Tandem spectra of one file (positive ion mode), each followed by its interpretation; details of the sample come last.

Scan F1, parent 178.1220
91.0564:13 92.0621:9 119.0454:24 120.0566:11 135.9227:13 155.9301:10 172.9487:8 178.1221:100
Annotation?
Best ion formula, uncertain: C11H16NO+. Eluted at 10.9 min.

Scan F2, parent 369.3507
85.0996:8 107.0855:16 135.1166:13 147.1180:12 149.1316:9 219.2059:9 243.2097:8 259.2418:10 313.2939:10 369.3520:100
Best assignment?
Formula: undetermined. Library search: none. Eluted at 11.6 min.

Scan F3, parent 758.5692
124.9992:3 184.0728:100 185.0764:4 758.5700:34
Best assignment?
Tentatively the lipid PC 34:2 (C42H80NO8P, [M+H]+). Confidence 0.54. Eluted at 10.5 min.
Annotated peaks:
- 184.0728 C5H15NO4P+
- 758.5700 precursor

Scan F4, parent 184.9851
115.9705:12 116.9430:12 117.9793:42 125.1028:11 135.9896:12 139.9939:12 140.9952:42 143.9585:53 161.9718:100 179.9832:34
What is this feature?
Reads as inorganic or metal-containing ion. Confidence 0.80. Eluted at 13.3 min.

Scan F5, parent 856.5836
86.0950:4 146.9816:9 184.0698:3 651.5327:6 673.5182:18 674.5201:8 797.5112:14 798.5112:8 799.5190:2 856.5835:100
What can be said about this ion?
Tentatively the lipid PC 40:6 (C48H84NO8P, [M+Na]+). Confidence 0.54. Eluted at 10.9 min.
Annotated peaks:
- 86.0950 C5H12N+
- 146.9816 C2H5NaO4P+
- 797.5112 C45H75NaO8P+ (loss of C3H9N)
- 799.5190 C45H77NaO8P+ (loss of C3H7N)
- 856.5835 precursor

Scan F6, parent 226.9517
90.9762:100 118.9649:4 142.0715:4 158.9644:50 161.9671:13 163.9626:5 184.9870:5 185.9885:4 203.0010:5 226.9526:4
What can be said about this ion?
Reads as inorganic or metal-containing ion. Confidence 0.80. Eluted at 13.9 min.

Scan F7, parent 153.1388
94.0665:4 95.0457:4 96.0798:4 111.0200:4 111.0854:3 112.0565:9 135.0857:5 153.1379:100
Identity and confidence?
Best ion formula, uncertain: C9H17N2+. Eluted at 12.7 min.

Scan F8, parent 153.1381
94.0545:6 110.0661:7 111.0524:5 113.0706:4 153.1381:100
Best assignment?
Best ion formula, uncertain: C9H17N2+. Eluted at 11.1 min.

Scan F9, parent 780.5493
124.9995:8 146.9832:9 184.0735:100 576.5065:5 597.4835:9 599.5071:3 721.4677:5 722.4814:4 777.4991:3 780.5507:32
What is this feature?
Best ion formula, uncertain: C42H80NNaO8P+. Confidence 0.62. Eluted at 11.0 min.
Annotated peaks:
- 146.9832 C4H4O4P+
- 780.5507 precursor

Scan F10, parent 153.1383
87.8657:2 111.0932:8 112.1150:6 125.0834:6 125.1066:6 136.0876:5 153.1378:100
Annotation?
Ion formula C9H17N2+; adduct and structure open. Eluted at 13.2 min.

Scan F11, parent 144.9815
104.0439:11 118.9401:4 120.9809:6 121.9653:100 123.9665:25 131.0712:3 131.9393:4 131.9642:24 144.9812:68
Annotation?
Reads as inorganic or metal-containing ion. Confidence 0.80. Eluted at 11.4 min.

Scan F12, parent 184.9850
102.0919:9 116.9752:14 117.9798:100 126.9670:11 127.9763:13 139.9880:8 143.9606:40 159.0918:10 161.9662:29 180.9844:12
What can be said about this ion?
Reads as inorganic or metal-containing ion. Confidence 0.80. Eluted at 12.1 min.

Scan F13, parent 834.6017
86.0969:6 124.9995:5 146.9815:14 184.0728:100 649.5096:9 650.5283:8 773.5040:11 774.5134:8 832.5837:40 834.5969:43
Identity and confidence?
Probably PC 40:6, C48H84NO8P, as [M+H]+. Confidence 0.89. Eluted at 12.3 min.
Annotated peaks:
- 86.0969 C5H12N+
- 124.9995 C2H6O4P+
- 184.0728 C5H15NO4P+
- 834.5969 precursor

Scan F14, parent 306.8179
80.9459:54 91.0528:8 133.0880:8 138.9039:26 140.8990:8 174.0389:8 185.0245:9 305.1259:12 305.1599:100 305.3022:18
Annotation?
Reads as inorganic or metal-containing ion. This scan alone may not settle the call. Confidence 0.71. Eluted at 12.2 min.

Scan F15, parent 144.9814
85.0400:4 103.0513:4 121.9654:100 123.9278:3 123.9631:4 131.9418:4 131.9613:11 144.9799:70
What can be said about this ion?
Reads as inorganic or metal-containing ion. Confidence 0.80. Eluted at 11.9 min.

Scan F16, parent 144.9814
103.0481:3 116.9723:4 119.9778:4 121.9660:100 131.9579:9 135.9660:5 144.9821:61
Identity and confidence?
Reads as inorganic or metal-containing ion. Confidence 0.80. Eluted at 10.8 min.

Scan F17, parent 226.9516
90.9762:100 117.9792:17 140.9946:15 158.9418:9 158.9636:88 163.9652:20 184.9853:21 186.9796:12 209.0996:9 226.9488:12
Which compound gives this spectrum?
Reads as inorganic or metal-containing ion. Confidence 0.80. Eluted at 13.3 min.

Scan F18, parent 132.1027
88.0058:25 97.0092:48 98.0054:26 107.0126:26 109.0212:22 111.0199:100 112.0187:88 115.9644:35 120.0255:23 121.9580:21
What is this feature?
Ion formula C6H14NO2+; adduct and structure open. This scan alone may not settle the call. Some main peaks are unassigned, so the spectrum may be mixed. Eluted at 10.9 min.

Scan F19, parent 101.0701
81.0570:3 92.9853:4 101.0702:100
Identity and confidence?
Best ion formula, uncertain: C4H9N2O+. This scan alone may not settle the call. Eluted at 10.7 min.

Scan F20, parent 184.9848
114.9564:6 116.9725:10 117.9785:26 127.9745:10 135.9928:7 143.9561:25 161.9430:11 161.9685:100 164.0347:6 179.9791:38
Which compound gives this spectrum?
Reads as inorganic or metal-containing ion. Confidence 0.80. Eluted at 12.6 min.

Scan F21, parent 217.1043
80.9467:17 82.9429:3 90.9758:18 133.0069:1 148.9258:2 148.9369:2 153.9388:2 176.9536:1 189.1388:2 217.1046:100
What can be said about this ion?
Reads as inorganic or metal-containing ion. Confidence 0.80. Eluted at 13.9 min.

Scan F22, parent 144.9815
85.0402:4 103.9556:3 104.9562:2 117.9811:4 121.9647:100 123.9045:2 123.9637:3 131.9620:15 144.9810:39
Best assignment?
Reads as inorganic or metal-containing ion. Confidence 0.80. Eluted at 12.6 min.

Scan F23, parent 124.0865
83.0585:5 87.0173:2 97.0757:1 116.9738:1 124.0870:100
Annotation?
Ion formula C6H10N3+; adduct and structure open. This scan alone may not settle the call. Eluted at 10.8 min.

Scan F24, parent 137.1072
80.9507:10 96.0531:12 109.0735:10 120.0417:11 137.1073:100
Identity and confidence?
Likely formula C8H12N2 ([M+H]+, ion C8H13N2+). Eluted at 13.0 min.

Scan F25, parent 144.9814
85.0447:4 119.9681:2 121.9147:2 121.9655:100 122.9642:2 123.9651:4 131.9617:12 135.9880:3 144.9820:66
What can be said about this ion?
Reads as inorganic or metal-containing ion. Confidence 0.80. Eluted at 13.1 min.

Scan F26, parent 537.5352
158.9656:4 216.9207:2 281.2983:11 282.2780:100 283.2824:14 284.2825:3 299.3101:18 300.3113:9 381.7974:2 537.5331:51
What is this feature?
Tentatively N-[2-(hexadecanoylamino)ethyl]hexadecanamide, CCCCCCCCCCCCCCCC(=O)NCCNC(=O)CCCCCCCCCCCCCCC or a related isomer (C34H68N2O2, [M+H]+). This scan alone may not settle the call. Confidence 0.60. Eluted at 12.9 min.
Annotated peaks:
- 282.2780 C18H36NO+
- 537.5331 precursor
Possible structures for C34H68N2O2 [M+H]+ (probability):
- 0.60 N-[2-(hexadecanoylamino)ethyl]hexadecanamide, CCCCCCCCCCCCCCCC(=O)NCCNC(=O)CCCCCCCCCCCCCCC
- 0.40 something else

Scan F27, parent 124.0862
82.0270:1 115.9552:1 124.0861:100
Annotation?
Ion formula C6H10N3+; adduct and structure open. This scan alone may not settle the call. Eluted at 11.5 min.

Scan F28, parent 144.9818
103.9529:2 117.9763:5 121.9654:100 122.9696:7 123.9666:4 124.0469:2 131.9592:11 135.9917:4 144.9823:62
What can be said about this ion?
Reads as inorganic or metal-containing ion. Confidence 0.80. Eluted at 13.7 min.

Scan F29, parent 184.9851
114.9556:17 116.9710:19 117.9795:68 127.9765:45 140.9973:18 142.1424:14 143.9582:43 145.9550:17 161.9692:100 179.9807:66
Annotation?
Reads as inorganic or metal-containing ion. Confidence 0.80. Eluted at 13.7 min.

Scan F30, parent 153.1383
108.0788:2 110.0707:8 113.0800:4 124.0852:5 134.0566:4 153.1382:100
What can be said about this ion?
Best ion formula, uncertain: C9H17N2+. Eluted at 11.6 min.

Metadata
Species: Mus musculus
Mass spectrometer: maXis
Title: CalTech murine model autism study
